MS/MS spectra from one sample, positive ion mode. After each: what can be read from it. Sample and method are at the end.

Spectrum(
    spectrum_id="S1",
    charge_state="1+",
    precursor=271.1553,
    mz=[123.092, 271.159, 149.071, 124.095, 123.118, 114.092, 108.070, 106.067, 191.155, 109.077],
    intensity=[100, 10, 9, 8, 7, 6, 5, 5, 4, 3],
    ion=["C7H11N2+", "precursor", "C8H9N2O+", "", "C9H15+", "C6H12NO+", "", "C7H8N+", "", ""]
)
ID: C15H19N4O+; most likely C15H18N4O as [M+H]+. No structure assigned. Class: Benzene and substituted derivatives. A better scan would help confirm this. Retention 2.8 min.
Structure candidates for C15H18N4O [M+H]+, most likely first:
  1,3-bis(3-amino-4-methylphenyl)urea, Cc1ccc(NC(=O)Nc2ccc(C)c(N)c2)cc1N: 0.12
  1,3-bis(5-amino-2-methylphenyl)urea, Cc1ccc(N)cc1NC(=O)Nc1cc(N)ccc1C: 0.10
  other: 0.78

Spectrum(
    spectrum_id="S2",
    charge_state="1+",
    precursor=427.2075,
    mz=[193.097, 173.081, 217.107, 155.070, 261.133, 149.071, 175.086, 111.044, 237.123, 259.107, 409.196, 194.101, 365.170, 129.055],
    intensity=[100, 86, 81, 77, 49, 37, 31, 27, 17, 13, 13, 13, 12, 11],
    ion=["C10H13N2O2+", "", "C10H17O5+", "", "C12H21O6+", "C8H9N2O+", "C10H11N2O+", "C6H7O2+", "C12H17N2O3+", "", "C20H29N2O7+ loss of H2O", "", "C18H25N2O6+ loss of C2H6O2", "C6H9O3+"]
)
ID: C20H31N2O8+; most likely C20H30N2O8 as [M+H]+. No structure assigned. Retention 2.8 min.

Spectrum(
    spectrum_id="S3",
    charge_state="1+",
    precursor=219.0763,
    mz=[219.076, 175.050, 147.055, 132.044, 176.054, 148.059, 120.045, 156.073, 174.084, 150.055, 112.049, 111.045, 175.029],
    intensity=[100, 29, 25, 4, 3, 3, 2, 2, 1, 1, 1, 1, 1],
    ion=["precursor", "C9H7N2O2+ loss of C2H4O", "C8H7N2O+ loss of C3H4O2", "C8H6NO+ loss of C3H5NO2", "", "", "C7H6NO+ loss of C4H5NO2", "", "", "C8H8NO2+ loss of C3H3NO", "", "", ""]
)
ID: C11H11N2O3+; most likely C11H10N2O3 as [M+H]+. No structure assigned. Retention 2.9 min.

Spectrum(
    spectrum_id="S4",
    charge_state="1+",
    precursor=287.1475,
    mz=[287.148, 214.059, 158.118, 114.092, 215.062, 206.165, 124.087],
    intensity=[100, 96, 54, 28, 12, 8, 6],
    ion=["precursor", "C9H9N3NaO2+ loss of C4H11N", "C8H16NO2+", "C6H12NO+", "", "C12H20N3+ loss of CNNaO2", "C6H10N3+"]
)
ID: Tentative composition C13H20N4NaO2+. This ion alone may not settle the call. Retention 2.8 min.

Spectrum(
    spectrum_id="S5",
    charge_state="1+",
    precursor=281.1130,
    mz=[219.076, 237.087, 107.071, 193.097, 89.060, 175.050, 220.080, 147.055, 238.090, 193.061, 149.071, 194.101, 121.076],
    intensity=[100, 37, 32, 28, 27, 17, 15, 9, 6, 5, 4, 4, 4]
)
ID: Candidate ion formulas, none certain: C13H17N2O5+ (score 0.64, explains 82%). The first would be C13H16N2O5 as [M+H]+. Under C13H17N2O5+: main product ions: 237.087 C11H13N2O4+, 219.076 C11H11N2O3+, 193.097 C10H13N2O2+, 193.061 C9H9N2O3+, 175.050 C9H7N2O2+, 149.071 C8H9N2O+, 147.055 C8H7N2O+, 107.071 C4H11O3+, 89.060 C4H9O2+. Retention 2.8 min.

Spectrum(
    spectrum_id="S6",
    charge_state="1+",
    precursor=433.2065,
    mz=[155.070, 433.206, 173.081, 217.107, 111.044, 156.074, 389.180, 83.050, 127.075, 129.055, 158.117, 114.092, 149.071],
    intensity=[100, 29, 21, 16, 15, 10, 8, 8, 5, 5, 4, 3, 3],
    ion=["", "precursor", "", "C10H17O5+", "C6H7O2+", "", "C18H29O9+ loss of C2H4O", "C5H7O+", "C7H11O2+", "C6H9O3+", "", "", ""]
)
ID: Tentatively 1,4,7,14,17,20-hexaoxacyclohexacosane-8,13,21,26-tetrone, O=C1CCCCC(=O)OCCOCCOC(=O)CCCCC(=O)OCCOCCO1 (C20H32O10, [M+H]+). Retention 2.8 min.
Structure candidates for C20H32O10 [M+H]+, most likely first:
  1,4,7,14,17,20-hexaoxacyclohexacosane-8,13,21,26-tetrone, O=C1CCCCC(=O)OCCOCCOC(=O)CCCCC(=O)OCCOCCO1: 0.67
  other: 0.33

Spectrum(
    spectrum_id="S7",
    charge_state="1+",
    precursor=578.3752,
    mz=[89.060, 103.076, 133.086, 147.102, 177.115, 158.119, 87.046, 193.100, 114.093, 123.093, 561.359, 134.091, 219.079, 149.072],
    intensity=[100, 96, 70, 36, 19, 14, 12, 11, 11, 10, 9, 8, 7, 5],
    ion=["C4H9O2+", "C5H11O2+", "C6H13O3+", "C7H15O3+", "", "C8H16NO2+", "C4H7O2+", "C15H13+", "", "", "", "", "C16H11O+", ""]
)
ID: Tentatively COCCOCCOCCOCCOCCOCCOCCOCCOCCOCCOCCOCCO (C25H52O13, [M+NH4]+). Retention 2.9 min.
Structure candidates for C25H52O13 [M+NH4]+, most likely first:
  COCCOCCOCCOCCOCCOCCOCCOCCOCCOCCOCCOCCO: 0.68
  other: 0.32

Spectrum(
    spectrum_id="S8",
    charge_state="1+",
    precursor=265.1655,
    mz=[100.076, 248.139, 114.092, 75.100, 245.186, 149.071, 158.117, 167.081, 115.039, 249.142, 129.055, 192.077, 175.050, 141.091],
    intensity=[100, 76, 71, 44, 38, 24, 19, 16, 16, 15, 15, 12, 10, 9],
    ion=["C5H10NO+", "C13H18N3O2+ loss of NH3", "C6H12NO+", "", "", "C8H9N2O+", "C8H16NO2+", "C8H11N2O2+ loss of C5H10N2", "", "", "", "C9H10N3O2+ loss of C4H11N", "", "C8H13O2+"]
)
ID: Tentative composition C13H21N4O2+. A better scan would help confirm this. Retention 2.8 min.

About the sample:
Species: Homo sapiens
Instrument: Q Exactive
Preparation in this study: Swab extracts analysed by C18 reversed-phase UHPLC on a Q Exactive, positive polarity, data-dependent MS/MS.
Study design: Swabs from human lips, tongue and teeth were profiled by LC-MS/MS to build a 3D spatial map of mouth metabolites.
Material: mouth swab
Method: C18 RP-UHPLC, Q Exactive, positive mode
Title: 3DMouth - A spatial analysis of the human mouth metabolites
